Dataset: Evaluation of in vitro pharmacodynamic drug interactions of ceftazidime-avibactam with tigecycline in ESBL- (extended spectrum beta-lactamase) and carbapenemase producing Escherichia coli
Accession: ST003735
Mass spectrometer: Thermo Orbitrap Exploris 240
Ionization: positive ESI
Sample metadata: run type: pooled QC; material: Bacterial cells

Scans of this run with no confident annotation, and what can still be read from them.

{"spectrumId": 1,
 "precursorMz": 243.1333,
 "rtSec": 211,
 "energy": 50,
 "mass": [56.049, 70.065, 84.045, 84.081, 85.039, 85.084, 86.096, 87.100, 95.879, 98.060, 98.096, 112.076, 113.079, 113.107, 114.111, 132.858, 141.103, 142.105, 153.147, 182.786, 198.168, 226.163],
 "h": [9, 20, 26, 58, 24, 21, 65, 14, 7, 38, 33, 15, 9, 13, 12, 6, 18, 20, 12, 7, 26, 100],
 "assignment": ["C3H6N+", "C4H8N+", "C4H6NO+", "C5H10N+", "C3H5N2O+", "", "C5H12N+", "", "", "C5H8NO+", "C6H12N+", "C6H10NO+", "", "C6H13N2+", "", "", "C7H13N2O+", "", "", "", "", ""]}
Result: Ion C11H19N2O4+, likely [M+H]+ of C11H18N2O4; structure open. Class: Carboxylic acids and derivatives. The spectrum may be mixed.

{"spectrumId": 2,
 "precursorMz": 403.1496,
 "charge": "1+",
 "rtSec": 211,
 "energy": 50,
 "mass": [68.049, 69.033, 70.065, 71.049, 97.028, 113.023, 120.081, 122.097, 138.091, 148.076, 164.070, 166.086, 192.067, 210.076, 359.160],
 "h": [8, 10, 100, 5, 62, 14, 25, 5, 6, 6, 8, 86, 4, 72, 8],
 "assignment": ["C4H6N+", "C4H5O+", "C4H8N+", "C4H7O+", "C5H5O2+", "C5H5O3+", "C8H10N+", "C8H12N+", "C8H12NO+", "C9H10NO+", "C9H10NO2+", "C9H12NO2+", "", "C10H12NO4+", "C19H23N2O5+ (loss of CO2)"]}
Result: Ion formula probably C20H23N2O7+. Class: Carboxylic acids and derivatives.

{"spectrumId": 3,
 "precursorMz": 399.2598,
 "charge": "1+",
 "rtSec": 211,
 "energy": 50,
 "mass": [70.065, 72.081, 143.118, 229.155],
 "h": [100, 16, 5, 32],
 "assignment": ["C4H8N+", "C4H10N+", "C7H15N2O+", "C11H21N2O3+"]}
Result: Tentatively CCC(C)C(NC(=O)C1CCCN1C(=O)C(NC(=O)C(C)N)C(C)C)C(=O)O or a related isomer (C19H34N4O5, [M+H]+).
Possible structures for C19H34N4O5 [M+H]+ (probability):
0.30 CCC(C)C(NC(=O)C1CCCN1C(=O)C(NC(=O)C(C)N)C(C)C)C(=O)O
0.03 CC(C)CC(NC(=O)C1CCCN1C(=O)C(NC(=O)C(C)N)C(C)C)C(=O)O (in silico)
0.67 something else

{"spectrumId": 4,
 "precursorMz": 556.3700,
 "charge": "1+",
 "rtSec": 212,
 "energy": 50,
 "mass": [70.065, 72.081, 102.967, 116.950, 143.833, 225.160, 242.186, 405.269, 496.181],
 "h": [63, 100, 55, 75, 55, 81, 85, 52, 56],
 "assignment": ["C4H8N+", "C4H10N+", "", "", "", "C12H21N2O2+", "C12H24N3O2+", "", ""]}
Result: Ion formula probably C27H50N5O7+. This scan alone may not settle the call.

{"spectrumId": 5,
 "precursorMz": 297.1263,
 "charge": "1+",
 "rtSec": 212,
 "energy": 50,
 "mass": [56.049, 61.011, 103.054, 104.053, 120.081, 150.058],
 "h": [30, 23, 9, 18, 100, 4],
 "assignment": ["C3H6N+", "C2H5S+", "C8H7+", "C4H10NS+", "C8H10N+", "C5H12NO2S+"]}
Result: [M+H]+ of C14H20N2O3S; probably H-Phe-Met-OH, CSCCC(NC(=O)C(N)Cc1ccccc1)C(=O)O or a near isomer. Class: Carboxylic acids and derivatives.
Possible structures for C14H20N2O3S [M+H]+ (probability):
0.84 H-Phe-Met-OH, CSCCC(NC(=O)C(N)Cc1ccccc1)C(=O)O
0.16 something else

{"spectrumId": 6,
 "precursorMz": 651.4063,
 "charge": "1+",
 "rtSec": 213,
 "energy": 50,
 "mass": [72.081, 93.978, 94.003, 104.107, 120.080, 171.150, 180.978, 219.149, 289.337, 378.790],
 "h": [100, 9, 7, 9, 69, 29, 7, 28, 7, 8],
 "assignment": ["C4H10N+", "", "C3N3O+", "C5H14NO+", "C8H10N+", "C9H19N2O+", "", "C13H19N2O+", "", ""]}
Result: Ion C32H55N6O8+, likely [2M+H]+ of C16H27N3O4; structure open. This ion alone may not settle the call.

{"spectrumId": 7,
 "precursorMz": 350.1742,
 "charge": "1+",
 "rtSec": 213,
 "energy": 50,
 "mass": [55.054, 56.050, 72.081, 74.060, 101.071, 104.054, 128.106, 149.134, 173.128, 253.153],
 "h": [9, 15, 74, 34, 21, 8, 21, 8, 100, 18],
 "assignment": ["C4H7+", "C3H6N+", "C4H10N+", "C3H8NO+", "C4H9N2O+", "", "C7H14NO+", "", "C8H17N2O2+", ""]}
Result: Tentatively Thr-Val-Met, CSCCC(NC(=O)C(NC(=O)C(N)C(C)O)C(C)C)C(=O)O or a related isomer (C14H27N3O5S, [M+H]+). Class: Carboxylic acids and derivatives.
Possible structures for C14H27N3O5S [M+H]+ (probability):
0.66 Thr-Val-Met, CSCCC(NC(=O)C(NC(=O)C(N)C(C)O)C(C)C)C(=O)O
0.05 Val-Thr-Met, CSCCC(NC(=O)C(NC(=O)C(N)C(C)C)C(C)O)C(=O)O
0.29 something else

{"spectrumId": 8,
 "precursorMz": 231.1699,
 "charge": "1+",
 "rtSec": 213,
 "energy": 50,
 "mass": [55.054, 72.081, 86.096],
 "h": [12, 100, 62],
 "assignment": ["C4H7+", "C4H10N+", "C5H12N+"]}
Result: Tentatively ValylIsoleucine, CCC(C)C(NC(=O)C(N)C(C)C)C(=O)O or a related isomer (C11H22N2O3, [M+H]+). Class: Carboxylic acids and derivatives.

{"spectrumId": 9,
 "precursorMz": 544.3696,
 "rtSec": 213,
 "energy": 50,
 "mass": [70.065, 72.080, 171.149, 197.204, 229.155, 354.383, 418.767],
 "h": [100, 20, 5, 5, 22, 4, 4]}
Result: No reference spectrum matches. Formula: undetermined. Low-mass fragments fit 171.149 C9H19N2O+, 72.080 C4H10N+, 70.065 C4H8N+. Often a marker: 70.065 (proline immonium); isomers are possible.

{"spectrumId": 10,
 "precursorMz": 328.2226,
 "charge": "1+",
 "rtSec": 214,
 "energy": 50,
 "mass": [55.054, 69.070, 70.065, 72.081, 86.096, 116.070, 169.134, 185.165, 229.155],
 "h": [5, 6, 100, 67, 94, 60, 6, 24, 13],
 "assignment": ["C4H7+", "C5H9+", "C4H8N+", "C4H10N+", "C5H12N+", "C5H10NO2+", "C9H17N2O+", "C10H21N2O+", "C11H21N2O3+ (loss of C5H9NO)"]}
Result: Tentatively Leu-Val-Pro, CC(C)CC(N)C(=O)NC(C(=O)N1CCCC1C(=O)O)C(C)C or a related isomer (C16H29N3O4, [M+H]+). Class: Carboxylic acids and derivatives.
Possible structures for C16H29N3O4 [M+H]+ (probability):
0.14 Ile-Val-Pro, CCC(C)C(N)C(=O)NC(C(=O)N1CCCC1C(=O)O)C(C)C
0.06 Leu-Val-Pro, CC(C)CC(N)C(=O)NC(C(=O)N1CCCC1C(=O)O)C(C)C
0.06 Val-Ile-Pro, CCC(C)C(NC(=O)C(N)C(C)C)C(=O)N1CCCC1C(=O)O
0.74 something else

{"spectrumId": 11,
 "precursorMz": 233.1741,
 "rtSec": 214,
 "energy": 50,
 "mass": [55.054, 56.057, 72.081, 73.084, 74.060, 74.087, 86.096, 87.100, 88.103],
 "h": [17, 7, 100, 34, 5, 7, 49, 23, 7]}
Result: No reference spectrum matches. Formula: undetermined. Low-mass fragments fit 86.096 C5H12N+, 72.081 C4H10N+, 55.054 C4H7+. Often a marker: 86.096 (leucine or isoleucine immonium); isomers are possible. The spectrum may be mixed.

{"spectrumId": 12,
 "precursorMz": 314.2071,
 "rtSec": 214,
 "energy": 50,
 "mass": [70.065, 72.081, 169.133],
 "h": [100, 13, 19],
 "assignment": ["C4H8N+", "C4H10N+", "C9H17N2O+"]}
Result: Tentatively Pro-Val-Val, CC(C)C(NC(=O)C(NC(=O)C1CCCN1)C(C)C)C(=O)O or a related isomer (C15H27N3O4, [M+H]+).
Possible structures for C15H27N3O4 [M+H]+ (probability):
0.67 Pro-Val-Val, CC(C)C(NC(=O)C(NC(=O)C1CCCN1)C(C)C)C(=O)O
0.33 something else

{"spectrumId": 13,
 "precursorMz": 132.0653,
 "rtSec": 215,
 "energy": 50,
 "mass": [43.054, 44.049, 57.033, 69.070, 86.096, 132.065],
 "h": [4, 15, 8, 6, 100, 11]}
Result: Ion formula C5H10NO3+; adduct and structure open. Some main peaks are unassigned, so the spectrum may be mixed. The spectrum may be mixed.

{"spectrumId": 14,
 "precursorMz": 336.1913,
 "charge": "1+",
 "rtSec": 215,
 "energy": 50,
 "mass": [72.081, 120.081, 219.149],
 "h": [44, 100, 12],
 "assignment": ["C4H10N+", "C8H10N+", "C13H19N2O+"]}
Result: Ion C17H26N3O4+, likely [M+H]+ of C17H25N3O4; structure open.
Possible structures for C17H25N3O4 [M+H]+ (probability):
0.30 Phe-Val-Ala, CC(NC(=O)C(NC(=O)C(N)Cc1ccccc1)C(C)C)C(=O)O
0.09 Val-Phe-Ala, CC(NC(=O)C(Cc1ccccc1)NC(=O)C(N)C(C)C)C(=O)O
0.04 Val-Ala-Phe, CC(NC(=O)C(N)C(C)C)C(=O)NC(Cc1ccccc1)C(=O)O
0.57 something else

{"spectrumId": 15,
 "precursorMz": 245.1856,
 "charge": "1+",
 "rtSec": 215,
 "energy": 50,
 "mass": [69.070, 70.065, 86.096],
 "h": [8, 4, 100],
 "assignment": ["C5H9+", "C4H8N+", "C5H12N+"]}
Result: Tentatively H-Leu-Ile-OH, CCC(C)C(NC(=O)C(N)CC(C)C)C(=O)O or a related isomer (C12H24N2O3, [M+H]+). Class: Carboxylic acids and derivatives.
